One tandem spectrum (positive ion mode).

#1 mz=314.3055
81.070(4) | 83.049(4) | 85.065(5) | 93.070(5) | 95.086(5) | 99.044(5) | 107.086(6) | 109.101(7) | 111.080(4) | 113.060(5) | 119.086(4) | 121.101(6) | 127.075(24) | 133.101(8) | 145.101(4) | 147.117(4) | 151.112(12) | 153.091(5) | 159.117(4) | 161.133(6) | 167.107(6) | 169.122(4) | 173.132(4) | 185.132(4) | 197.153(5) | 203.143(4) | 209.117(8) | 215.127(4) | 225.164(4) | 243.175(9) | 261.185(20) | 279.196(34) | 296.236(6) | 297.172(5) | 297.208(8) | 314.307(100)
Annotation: By mass alone: 109.101 C8H13+, 107.086 C8H11+, 99.044 C5H7O2+, 93.070 C7H9+, 85.065 C5H9O+. No formula scored well. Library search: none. RT 507 s.

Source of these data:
Source given for the study: environmental samples
Acquired on: Q Exactive
Preparation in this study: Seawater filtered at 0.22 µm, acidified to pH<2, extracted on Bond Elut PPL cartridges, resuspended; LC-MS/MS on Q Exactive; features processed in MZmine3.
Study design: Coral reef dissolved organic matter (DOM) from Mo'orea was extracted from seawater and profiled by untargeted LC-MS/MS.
Setting: coral reef, Mo'orea
Method: Q Exactive LC-MS/MS, PPL extract
Material: seawater DOM (PPL extract)
Project: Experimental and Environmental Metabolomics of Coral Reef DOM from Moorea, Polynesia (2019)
